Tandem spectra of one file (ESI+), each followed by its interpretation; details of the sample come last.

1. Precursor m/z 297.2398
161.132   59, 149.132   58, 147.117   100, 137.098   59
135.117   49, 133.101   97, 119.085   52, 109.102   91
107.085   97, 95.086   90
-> By mass alone: 109.102 C8H13+, 95.086 C7H11+. Ranked ion formulas (unconfirmed): C18H33O3+ (score 0.40, explains 89%). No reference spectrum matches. Retention time: 167 s.

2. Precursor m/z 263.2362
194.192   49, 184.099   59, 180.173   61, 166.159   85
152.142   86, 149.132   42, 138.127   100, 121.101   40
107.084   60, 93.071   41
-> By mass alone: 93.071 C7H9+. No formula scored well. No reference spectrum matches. Retention time: 168 s.

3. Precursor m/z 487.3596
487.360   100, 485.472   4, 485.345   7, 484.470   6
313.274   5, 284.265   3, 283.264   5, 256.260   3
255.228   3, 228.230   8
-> No formula scored well. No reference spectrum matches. Retention time: 174 s.

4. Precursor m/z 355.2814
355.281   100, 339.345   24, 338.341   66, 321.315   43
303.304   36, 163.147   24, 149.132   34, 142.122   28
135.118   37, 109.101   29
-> By mass alone: 135.118 C10H15+. No formula scored well. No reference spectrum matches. Retention time: 176 s.

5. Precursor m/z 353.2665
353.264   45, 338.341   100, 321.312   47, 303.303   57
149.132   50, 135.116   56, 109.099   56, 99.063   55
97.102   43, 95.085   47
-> By mass alone: 97.102 C7H13+. No formula scored well. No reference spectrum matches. Retention time: 177 s.

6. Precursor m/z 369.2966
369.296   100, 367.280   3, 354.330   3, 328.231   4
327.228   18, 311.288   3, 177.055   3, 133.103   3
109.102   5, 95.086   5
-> By mass alone: 109.102 C8H13+. No formula scored well. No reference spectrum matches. Retention time: 184 s.

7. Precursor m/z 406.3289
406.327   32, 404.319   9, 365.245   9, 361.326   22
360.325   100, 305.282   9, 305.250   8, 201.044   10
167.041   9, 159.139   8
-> Neutral losses: CH2O2 to 360.325. Ranked ion formulas (unconfirmed): C25H44NO3+ (score 0.41, explains 47%). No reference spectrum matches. Retention time: 186 s.

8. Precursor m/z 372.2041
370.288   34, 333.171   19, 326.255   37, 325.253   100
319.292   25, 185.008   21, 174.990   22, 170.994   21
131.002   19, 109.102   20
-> By mass alone: 109.102 C8H13+. No formula scored well. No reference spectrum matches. Retention time: 192 s.

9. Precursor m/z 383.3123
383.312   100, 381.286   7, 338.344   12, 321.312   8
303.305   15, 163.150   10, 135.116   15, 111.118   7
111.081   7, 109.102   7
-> By mass alone: 111.118 C8H15+, 109.102 C8H13+. No formula scored well. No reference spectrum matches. Retention time: 200 s.

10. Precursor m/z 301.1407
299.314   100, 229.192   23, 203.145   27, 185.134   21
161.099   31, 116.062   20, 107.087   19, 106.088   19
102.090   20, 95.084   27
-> By mass alone: 107.087 C8H11+, 106.088 C4H12NO2+. No formula scored well. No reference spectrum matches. Retention time: 201 s.

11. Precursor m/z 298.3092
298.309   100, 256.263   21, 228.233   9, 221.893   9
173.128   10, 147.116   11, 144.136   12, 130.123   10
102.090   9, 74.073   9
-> Best ion formula, uncertain: C19H40NO+. Retention time: 203 s.

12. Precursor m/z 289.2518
289.252   46 = C20H33O+ precursor, 287.238   100, 271.243   40 = C20H31+ (loss of H2O), 187.147   37 = C14H19+ (loss of C6H14O)
163.147   47 = C12H19+ (loss of C8H14O), 161.133   49 = C12H17+ (loss of C8H16O), 145.100   51 = C11H13+ (loss of C9H20O), 133.099   44
121.102   54 = C9H13+ (loss of C11H20O), 119.085   39 = C9H11+ (loss of C11H22O)
-> The ion is C20H33O+. Retention time: 206 s.

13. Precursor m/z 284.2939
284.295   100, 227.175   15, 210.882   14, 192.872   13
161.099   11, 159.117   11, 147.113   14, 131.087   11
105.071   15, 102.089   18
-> Best ion formula, uncertain: C18H38NO+. A better scan would help confirm this. Some main peaks are unassigned, so the spectrum may be mixed. Retention time: 208 s.

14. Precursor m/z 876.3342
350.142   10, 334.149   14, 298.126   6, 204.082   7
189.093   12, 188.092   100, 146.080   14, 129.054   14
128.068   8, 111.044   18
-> By mass alone: 146.080 C6H12NO3+. No formula scored well. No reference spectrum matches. Retention time: 321 s.

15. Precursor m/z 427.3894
325.329   19, 324.326   100 = C21H42NO+ (loss of C4H9NO2), 259.100   8, 200.989   7
190.998   8, 187.006   8, 176.988   13, 175.004   12
160.991   9, 132.992   6
-> Best ion formula, uncertain: C25H51N2O3+. Retention time: 395 s.
Chance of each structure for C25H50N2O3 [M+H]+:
  0.38 carboxymethyl-dimethyl-[3-(octadecanoylamino)propyl]azanium, CCCCCCCCCCCCCCCCCC(=O)NCCC[N+](C)(C)CC(=O)[O-]
  0.05 CC(C)CCCCCCCCCCCCCCC(=O)NCCC[N+](C)(C)CC(=O)[O-]
  0.57 none of these

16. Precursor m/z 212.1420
212.145   48 = C15H18N+ precursor, 208.963   13, 198.965   19, 197.120   11
170.096   18 = C12H12N+ (loss of C3H6), 142.980   12, 121.086   22, 120.081   100 = C8H10N+ (loss of C7H8)
119.075   12, 93.060   12
-> Best ion formula, uncertain: C15H18N+. Retention time: 396 s.
Chance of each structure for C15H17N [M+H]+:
  0.20 N-phenyl-4-propan-2-ylaniline, CC(C)c1ccc(Nc2ccccc2)cc1
  0.80 none of these

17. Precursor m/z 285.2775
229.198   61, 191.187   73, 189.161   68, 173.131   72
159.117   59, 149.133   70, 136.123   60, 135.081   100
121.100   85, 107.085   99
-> Best ion formula, uncertain: C18H37O2+. A better scan would help confirm this. Some main peaks are unassigned, so the spectrum may be mixed. Retention time: 401 s.

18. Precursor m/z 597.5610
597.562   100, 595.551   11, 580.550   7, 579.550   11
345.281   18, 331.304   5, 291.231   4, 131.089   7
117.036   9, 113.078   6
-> Neutral losses: H2O to 579.550. Ranked ion formulas (unconfirmed): C41H73O2+ (score 0.73, explains 48%); C38H77O2S+ (score 0.27, explains 64%). If right, neutral C41H72O2, [M+H]+. Under C41H73O2+: fragments: 579.550 C41H71O+, 345.281 C23H37O2+, 291.231 C19H31O2+. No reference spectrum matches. Retention time: 401 s.

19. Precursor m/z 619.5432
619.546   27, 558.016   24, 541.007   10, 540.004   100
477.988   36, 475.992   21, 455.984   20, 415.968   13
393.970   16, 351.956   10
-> Reads as inorganic or metal-containing ion. Retention time: 405 s.

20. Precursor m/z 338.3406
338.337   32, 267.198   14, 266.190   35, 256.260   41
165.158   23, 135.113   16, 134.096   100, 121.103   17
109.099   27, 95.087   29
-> By mass alone: 95.087 C7H11+. No formula scored well. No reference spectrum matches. Retention time: 415 s.

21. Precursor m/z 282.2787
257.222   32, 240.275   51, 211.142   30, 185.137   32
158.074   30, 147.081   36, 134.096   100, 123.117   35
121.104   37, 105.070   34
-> No formula scored well. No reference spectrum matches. Retention time: 419 s.

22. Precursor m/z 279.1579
257.181   9, 211.135   11 = C12H19O3+ (loss of C4H4O), 177.165   9 = C13H21+ (loss of C3H2O4), 150.982   14
150.026   28, 149.022   100 = C8H5O3+ (loss of C8H18O), 136.880   9, 135.115   8
134.095   36, 129.067   9
-> Ion C16H23O4+, likely [M+H]+ of C16H22O4; structure open. Likely class: Benzene and substituted derivatives. Retention time: 421 s.
Chance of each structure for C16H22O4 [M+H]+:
  0.10 Dibutyl phthalate, CCCCOC(=O)c1ccccc1C(=O)OCCCC
  0.04 Diisobutyl phthalate, CC(C)COC(=O)c1ccccc1C(=O)OCC(C)C
  0.03 Octyl hydrogen phthalate, CCCCCCCCOC(=O)c1ccccc1C(=O)O
  0.03 Butyl isobutyl phthalate, CCCCOC(=O)c1ccccc1C(=O)OCC(C)C
  0.80 none of these

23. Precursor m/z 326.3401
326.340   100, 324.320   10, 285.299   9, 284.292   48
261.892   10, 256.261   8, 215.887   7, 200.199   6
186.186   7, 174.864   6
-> Neutral losses: C3H6 to 284.292. Ranked ion formulas (unconfirmed): C21H44NO+ (score 0.26, explains 36%). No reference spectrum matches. Retention time: 424 s.

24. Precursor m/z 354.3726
354.372   100 = C23H48NO+ precursor, 338.336   4, 285.297   7, 284.295   38 = C18H38NO+ (loss of C5H10)
242.245   4 = C15H32NO+ (loss of C8H16), 172.170   4 = C10H22NO+ (loss of C13H26), 145.100   4, 142.118   5
102.089   4, 95.081   5
-> Ion C23H48NO+, likely [M+H]+ of C23H47NO; structure open. Retention time: 657 s.
Chance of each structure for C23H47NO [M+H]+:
  0.10 amylamine-C18:0, CCCCCCCCCCCCCCCCCC(=O)NCCCCC
  0.06 N-(3-methylbutyl)octadecanamide, CCCCCCCCCCCCCCCCCC(=O)NCCC(C)C
  0.84 none of these

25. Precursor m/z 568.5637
568.566   100 = C36H74NO3+ precursor, 566.635   11, 313.326   12, 312.326   45 = C20H42NO+
311.295   67 = C20H39O2+, 302.301   11, 285.329   11, 285.295   34
284.294   93 = C18H38NO+, 283.264   54 = C18H35O2+
-> Best ion formula, uncertain: C36H74NO3+. Retention time: 657 s.

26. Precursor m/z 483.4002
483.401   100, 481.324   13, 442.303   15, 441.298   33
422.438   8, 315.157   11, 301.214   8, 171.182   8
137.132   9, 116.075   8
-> No formula scored well. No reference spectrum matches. Retention time: 662 s.

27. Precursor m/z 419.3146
354.184   8, 293.788   8, 233.129   8, 214.046   7
199.025   12, 189.010   13, 173.916   7, 150.028   14
149.024   100 = C8H5O3+, 107.052   7
-> Best ion formula, uncertain: C26H43O4+. Likely class: Benzene and substituted derivatives. Retention time: 686 s.

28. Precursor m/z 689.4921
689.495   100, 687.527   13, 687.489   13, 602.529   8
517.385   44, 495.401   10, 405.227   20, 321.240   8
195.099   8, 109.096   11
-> Ranked ion formulas (unconfirmed): C39H70NaO8+ (score 0.08, explains 80%). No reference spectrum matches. Retention time: 888 s.

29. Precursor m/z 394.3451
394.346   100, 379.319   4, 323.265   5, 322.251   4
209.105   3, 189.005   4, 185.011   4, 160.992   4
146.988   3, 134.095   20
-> Best ion formula, uncertain: C28H44N+. The call may need more than this one scan. Retention time: 1104 s.

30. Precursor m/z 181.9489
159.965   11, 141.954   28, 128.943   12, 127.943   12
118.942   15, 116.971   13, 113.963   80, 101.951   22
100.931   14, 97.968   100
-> Reads as inorganic or metal-containing ion. A better scan would help confirm this. Retention time: 1197 s.

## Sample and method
Species: Homo sapiens
Instrument: maXis
Study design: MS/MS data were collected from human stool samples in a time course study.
Method: maXis instrument, MS/MS
Material: stool
Project: Human Stool Study from Human Stool
MassIVE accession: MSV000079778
